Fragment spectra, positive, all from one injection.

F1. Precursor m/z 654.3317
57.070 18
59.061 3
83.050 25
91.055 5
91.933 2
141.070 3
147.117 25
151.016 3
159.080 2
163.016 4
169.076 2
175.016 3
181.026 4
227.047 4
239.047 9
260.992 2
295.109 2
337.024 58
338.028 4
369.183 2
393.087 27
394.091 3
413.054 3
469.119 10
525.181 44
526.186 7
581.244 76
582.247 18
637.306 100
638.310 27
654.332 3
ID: Losses from the precursor: NH3 to 637.306. [M+NH4]+ of C33H50O8P2; best candidate, uncertain: CC(C)(C)c1ccc(OP2(=O)OCC3(CO2)COP(=O)(Oc2ccc(C(C)(C)C)cc2C(C)(C)C)OC3)c(C(C)(C)C)c1. RT = 244 s.
Possible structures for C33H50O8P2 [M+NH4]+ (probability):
CC(C)(C)c1ccc(OP2(=O)OCC3(CO2)COP(=O)(Oc2ccc(C(C)(C)C)cc2C(C)(C)C)OC3)c(C(C)(C)C)c1 0.64
not listed 0.36

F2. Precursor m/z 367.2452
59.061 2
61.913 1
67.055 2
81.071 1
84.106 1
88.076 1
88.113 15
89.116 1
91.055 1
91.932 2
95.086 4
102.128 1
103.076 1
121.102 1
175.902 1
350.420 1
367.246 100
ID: Fragments with one fitting formula: 95.086 C7H11+, 88.113 C5H14N+, 81.071 C6H9+, 67.055 C5H7+, 59.061 C2H7N2+. Tentative formulas, best first: C17H31N6O3+ (71% of fragment height). RT = 244 s

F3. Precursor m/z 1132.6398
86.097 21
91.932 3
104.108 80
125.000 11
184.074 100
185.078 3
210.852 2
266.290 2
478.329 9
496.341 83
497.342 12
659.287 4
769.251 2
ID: Fragments with one fitting formula: 104.108 C5H14NO+, 86.097 C5H12N+. Commonly read as 104.108 (choline), though other structures fit. RT = 248 s

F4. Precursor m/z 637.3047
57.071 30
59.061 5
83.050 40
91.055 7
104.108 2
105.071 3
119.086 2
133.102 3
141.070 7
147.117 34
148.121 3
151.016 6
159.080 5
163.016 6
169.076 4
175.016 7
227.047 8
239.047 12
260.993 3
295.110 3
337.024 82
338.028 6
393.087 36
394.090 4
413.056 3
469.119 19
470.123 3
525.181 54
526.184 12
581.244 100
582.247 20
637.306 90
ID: Losses from the precursor: C4H8 to 581.244. Best ion formula, uncertain: C33H51O8P2+. RT = 244 s

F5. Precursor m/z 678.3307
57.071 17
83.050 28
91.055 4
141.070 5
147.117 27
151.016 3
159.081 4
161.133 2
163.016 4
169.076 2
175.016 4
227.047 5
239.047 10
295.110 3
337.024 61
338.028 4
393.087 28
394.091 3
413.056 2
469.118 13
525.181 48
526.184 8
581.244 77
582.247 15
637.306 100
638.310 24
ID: Fragments with one fitting formula: 147.117 C11H15+, 57.071 C4H9+. RT = 248 s

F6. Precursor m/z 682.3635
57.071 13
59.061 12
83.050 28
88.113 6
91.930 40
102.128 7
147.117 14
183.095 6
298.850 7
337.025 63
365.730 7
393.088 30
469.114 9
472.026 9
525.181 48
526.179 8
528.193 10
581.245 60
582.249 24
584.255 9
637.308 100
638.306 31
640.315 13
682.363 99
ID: Losses from the precursor: C2H7N to 637.308. Fragments with one fitting formula: 147.117 C11H15+, 102.128 C6H16N+, 88.113 C5H14N+, 59.061 C2H7N2+, 57.071 C4H9+. RT = 246 s

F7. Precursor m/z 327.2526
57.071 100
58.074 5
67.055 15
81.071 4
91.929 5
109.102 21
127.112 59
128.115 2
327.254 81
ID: Peaks explained: 127.112 C8H15O+, 109.102 C8H13+, 57.071 C4H9+. Best ion formula, uncertain: C19H35O4+. RT = 244 s

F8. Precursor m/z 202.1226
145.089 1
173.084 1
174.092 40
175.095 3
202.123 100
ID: Losses from the precursor: C2H4 to 174.092. [M+H]+ of C13H15NO; best candidate, uncertain: 6-ethoxy-2,4-dimethylquinoline, CCOc1ccc2nc(C)cc(C)c2c1. Class: Quinolines and derivatives. RT = 243 s.
Possible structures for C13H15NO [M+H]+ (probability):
6-ethoxy-2,4-dimethylquinoline, CCOc1ccc2nc(C)cc(C)c2c1 0.67
not listed 0.33

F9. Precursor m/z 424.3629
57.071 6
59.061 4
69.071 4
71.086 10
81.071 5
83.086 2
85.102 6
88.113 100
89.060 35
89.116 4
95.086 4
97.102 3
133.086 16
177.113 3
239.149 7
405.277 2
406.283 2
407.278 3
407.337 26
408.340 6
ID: Losses from the precursor: NH3 to 407.337. Main product ions: 407.337 C22H47O6+, 239.149 C10H23O6+, 71.086 C5H11+. Best ion formula, uncertain: C22H50NO6+. Class: Organooxygen compounds. RT = 245 s

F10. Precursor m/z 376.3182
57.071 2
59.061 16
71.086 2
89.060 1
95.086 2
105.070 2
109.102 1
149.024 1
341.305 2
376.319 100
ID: Fragments with one fitting formula: 105.070 C8H9+, 95.086 C7H11+, 71.086 C5H11+, 59.061 C2H7N2+, 57.071 C4H9+. Tentative formulas, best first: C19H42N3O4+ (100% of fragment height). RT = 243 s

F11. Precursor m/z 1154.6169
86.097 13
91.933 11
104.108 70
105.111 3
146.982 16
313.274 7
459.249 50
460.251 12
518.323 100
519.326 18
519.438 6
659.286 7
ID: Fragments with one fitting formula: 104.108 C5H14NO+, 86.097 C5H12N+. Commonly read as 104.108 (choline), though other structures fit. RT = 249 s

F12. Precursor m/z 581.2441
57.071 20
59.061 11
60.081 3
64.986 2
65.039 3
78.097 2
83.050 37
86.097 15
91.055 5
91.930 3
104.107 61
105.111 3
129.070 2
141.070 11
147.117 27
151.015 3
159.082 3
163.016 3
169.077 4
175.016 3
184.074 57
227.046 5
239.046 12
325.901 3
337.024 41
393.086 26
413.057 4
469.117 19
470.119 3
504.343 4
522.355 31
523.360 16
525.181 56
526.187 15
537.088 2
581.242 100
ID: Losses from the precursor: C4H8 to 525.181. Fragments with one fitting formula: 147.117 C11H15+, 104.107 C5H14NO+, 86.097 C5H12N+, 59.061 C2H7N2+, 57.071 C4H9+. Commonly read as 104.107 (choline), though other structures fit. RT = 247 s

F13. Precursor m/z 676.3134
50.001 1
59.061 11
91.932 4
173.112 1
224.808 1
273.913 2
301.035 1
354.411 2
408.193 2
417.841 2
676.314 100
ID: Best ion formula, uncertain: C33H53NNaO8P2+. Another ion of the same compound would help confirm this. RT = 243 s

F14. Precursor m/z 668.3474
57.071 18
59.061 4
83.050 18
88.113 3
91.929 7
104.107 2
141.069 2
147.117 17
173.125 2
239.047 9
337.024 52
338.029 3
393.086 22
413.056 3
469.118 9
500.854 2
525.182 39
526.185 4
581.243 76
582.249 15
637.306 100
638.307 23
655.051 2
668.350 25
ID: Losses from the precursor: CH5N to 637.306. Fragments with one fitting formula: 83.050 C5H7O+, 57.071 C4H9+. RT = 247 s

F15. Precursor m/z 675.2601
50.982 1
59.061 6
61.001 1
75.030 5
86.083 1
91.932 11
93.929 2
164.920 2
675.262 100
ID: Best ion formula, uncertain: C33H50KO8P2+. Another ion of the same compound would help confirm this. RT = 246 s

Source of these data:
Source: Homo sapiens
Instrument: Q-Exactive
Preparation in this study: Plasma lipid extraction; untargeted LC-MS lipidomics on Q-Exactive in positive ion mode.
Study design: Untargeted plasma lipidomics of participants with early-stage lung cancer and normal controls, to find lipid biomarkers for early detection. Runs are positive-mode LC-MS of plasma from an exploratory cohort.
Method: positive mode LC-MS, Q-Exactive
Clinical group: early-stage lung cancer
Material: plasma
Data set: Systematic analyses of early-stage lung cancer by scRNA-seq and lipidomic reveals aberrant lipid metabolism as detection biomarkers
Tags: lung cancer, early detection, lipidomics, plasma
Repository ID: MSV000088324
